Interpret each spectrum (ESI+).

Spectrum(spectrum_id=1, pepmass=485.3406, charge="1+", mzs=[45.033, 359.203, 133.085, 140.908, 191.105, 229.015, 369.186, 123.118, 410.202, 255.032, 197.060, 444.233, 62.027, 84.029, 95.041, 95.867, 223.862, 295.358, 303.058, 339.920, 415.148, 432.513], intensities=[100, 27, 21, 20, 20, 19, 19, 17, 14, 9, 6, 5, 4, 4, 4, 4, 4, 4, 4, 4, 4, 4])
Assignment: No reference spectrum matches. No formula scored well. Low-mass fragments fit 123.118 C9H15+, 45.033 C2H5O+. It comes off at 819 s. Energy setting: 20.

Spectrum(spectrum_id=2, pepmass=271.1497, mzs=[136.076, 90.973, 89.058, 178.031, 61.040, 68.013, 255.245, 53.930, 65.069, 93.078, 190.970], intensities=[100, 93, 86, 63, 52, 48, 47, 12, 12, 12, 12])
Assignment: The ion at 136.076 would be the monomer if this is a proton-bound dimer. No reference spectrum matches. Ranked ion formulas (unconfirmed): C8H24N4O4P+, score 0.08. Low-mass fragments fit 89.058 C4H9O2+, 68.013 C3H2NO+. It comes off at 819 s. Energy setting: 20.

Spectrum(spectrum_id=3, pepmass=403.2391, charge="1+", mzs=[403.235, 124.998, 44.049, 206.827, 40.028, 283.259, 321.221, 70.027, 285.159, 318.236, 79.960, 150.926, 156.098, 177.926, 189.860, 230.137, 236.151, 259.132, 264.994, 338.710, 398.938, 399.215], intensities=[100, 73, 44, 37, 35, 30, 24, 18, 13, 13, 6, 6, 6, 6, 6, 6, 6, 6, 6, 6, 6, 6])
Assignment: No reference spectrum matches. No formula scored well. Low-mass fragments fit 70.027 C3H4NO+, 44.049 C2H6N+. It comes off at 820 s. Energy setting: 20.

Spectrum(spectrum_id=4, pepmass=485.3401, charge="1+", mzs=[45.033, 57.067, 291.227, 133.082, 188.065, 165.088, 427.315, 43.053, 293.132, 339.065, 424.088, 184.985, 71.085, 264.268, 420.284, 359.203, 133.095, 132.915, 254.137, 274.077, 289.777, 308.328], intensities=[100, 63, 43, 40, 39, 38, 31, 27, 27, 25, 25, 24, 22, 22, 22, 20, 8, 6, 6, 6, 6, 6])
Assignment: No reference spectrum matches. No formula scored well. Low-mass fragments fit 133.095 C5H13N2O2+, 71.085 C5H11+, 45.033 C2H5O+, 43.053 C3H7+. It comes off at 820 s. Energy setting: 20.

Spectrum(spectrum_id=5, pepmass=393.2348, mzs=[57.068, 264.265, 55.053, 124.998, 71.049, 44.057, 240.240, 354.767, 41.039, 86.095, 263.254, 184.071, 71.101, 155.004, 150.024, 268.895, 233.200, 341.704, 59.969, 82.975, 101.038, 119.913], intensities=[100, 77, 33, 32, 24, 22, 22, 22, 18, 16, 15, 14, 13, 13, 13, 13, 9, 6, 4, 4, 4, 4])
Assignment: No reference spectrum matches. No formula scored well. Low-mass fragments fit 86.095 C5H12N+, 57.068 C4H9+, 55.053 C4H7+, 41.039 C3H5+. It comes off at 820 s. Energy setting: 20.

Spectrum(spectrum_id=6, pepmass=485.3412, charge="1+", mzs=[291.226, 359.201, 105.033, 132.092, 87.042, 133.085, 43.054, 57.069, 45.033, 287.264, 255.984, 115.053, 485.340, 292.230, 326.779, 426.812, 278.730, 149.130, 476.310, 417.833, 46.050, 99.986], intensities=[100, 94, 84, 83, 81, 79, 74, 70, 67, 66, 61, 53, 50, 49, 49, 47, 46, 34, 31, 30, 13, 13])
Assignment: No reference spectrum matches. No formula scored well. Low-mass fragments fit 87.042 C4H7O2+, 57.069 C4H9+, 45.033 C2H5O+, 43.054 C3H7+. It comes off at 820 s. Energy setting: 20.

Spectrum(spectrum_id=7, pepmass=806.5543, charge="1+", mzs=[184.071, 146.980, 806.555, 623.487, 625.511, 747.492, 750.576, 650.251, 603.521, 748.483, 271.233, 626.579, 441.236, 267.265, 586.582, 601.510, 430.156, 619.561, 626.512, 648.597, 707.470, 751.565], intensities=[100, 74, 58, 32, 26, 18, 17, 16, 14, 14, 14, 13, 12, 11, 11, 10, 10, 9, 9, 9, 8, 8], label=["C5H15NO4P+", "", "", "", "", "C43H72O8P+", "", "", "", "C42H71NO8P+", "", "", "", "C18H35O+", "", "", "", "", "", "C45H78NO+", "C44H68O5P+", "C44H80O7P+"])
Assignment: Tentatively the lipid PC 38:6 (C46H80NO8P, [M+H]+). This scan alone may not settle the call. It comes off at 820 s. Energy setting: 20.

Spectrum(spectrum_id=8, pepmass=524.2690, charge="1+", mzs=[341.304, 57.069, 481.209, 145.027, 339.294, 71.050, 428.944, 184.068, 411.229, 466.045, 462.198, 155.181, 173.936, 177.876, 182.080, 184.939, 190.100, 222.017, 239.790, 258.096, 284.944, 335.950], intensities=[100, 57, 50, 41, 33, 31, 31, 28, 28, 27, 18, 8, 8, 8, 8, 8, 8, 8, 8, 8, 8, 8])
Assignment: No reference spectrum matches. No formula scored well. Low-mass fragments fit 155.181 C11H23+, 57.069 C4H9+. It comes off at 820 s. Energy setting: 20.

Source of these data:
Sample origin: Homo sapiens
Instrument: Bruker TIMS tof MS
Extract: FASP filtrate
Material: urine
Run details: chromatography: Reversed phase; Bruker Intensity Solo 1.8 C18-2 (2.1 × 100 mm 1.8 μm 90 Å); sample source: Urine; factor: Metabolite peak Area
Title: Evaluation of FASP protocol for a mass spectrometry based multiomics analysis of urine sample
